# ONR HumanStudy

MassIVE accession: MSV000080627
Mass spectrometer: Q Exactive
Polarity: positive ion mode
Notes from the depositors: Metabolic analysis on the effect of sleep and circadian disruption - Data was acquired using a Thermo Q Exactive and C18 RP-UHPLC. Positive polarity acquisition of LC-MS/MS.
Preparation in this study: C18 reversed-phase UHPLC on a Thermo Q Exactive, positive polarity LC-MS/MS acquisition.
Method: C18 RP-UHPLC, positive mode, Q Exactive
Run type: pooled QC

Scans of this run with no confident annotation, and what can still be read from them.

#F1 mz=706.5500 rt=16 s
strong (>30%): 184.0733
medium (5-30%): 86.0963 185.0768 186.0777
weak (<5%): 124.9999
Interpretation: Tentative formulas, best first: C37H77N3O7P+, score 0.20. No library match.

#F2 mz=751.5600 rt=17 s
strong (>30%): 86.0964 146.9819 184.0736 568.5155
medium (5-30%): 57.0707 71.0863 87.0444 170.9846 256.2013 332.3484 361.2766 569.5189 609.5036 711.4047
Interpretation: No formula scored well. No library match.

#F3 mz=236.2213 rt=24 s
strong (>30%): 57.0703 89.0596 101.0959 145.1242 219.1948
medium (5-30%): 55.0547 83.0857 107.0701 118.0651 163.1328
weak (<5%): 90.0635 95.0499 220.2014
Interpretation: [M+NH4]+ of C12H26O3, probably 1-[2-(2-butoxyethoxy)ethoxy]butane, CCCCOCCOCCOCCCC.
Peak formulas, by exact mass: 55.0547 C4H7+; 57.0703 C4H9+ (piece *CCCC); 83.0857 C6H11+; 101.0959 C6H13O+ (piece *CCOCCCC); 107.0701 C4H11O3+; 163.1328 C8H19O3+ (piece *OCCOCCOCCCC); 219.1948 C12H27O3+ loss of NH3
Candidates for C12H26O3 [M+NH4]+, with the chance of each: 1-[2-(2-butoxyethoxy)ethoxy]butane, CCCCOCCOCCOCCCC (78%); none of these (22%)

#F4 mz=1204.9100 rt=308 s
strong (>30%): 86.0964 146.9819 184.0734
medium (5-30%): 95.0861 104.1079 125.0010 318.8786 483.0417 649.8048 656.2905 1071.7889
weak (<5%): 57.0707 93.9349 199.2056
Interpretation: No formula scored well. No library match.

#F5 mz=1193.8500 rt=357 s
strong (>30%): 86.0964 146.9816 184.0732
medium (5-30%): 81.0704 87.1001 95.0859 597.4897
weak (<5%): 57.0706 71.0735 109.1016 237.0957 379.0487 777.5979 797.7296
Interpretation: No formula scored well. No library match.

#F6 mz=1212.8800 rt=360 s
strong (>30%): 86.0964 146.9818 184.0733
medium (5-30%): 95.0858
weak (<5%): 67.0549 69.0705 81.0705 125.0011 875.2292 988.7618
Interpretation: No formula scored well. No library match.

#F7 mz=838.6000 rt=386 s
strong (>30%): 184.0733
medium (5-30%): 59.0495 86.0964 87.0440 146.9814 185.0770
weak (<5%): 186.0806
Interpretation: No formula scored well. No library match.

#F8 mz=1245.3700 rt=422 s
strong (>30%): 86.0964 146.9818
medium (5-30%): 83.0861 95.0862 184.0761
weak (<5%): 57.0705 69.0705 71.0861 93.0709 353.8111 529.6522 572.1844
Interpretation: No formula scored well. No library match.

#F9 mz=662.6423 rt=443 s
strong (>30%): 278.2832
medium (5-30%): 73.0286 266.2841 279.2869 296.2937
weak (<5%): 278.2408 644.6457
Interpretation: A weak lead: Cer 43:2;O2, C43H83NO3, [M+H]+.
Peak formulas, by exact mass: 73.0286 C3H5O2+; 266.2841 C18H36N+; 278.2832 C19H36N+; 296.2937 C19H38NO+

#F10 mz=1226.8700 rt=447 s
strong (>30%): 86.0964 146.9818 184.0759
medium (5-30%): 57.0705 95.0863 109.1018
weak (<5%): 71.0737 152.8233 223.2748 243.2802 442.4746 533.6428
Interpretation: No formula scored well. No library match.

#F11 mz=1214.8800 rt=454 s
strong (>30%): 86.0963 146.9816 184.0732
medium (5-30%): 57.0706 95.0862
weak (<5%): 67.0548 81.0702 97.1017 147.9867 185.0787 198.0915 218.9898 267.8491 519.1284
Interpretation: No formula scored well. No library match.

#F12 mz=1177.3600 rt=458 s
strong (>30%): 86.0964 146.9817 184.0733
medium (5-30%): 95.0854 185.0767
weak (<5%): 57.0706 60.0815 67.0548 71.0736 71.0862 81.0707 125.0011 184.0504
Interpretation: No formula scored well. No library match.

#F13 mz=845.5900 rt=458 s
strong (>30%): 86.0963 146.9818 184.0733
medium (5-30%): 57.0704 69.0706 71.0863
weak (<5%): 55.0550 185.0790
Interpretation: No formula scored well. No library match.
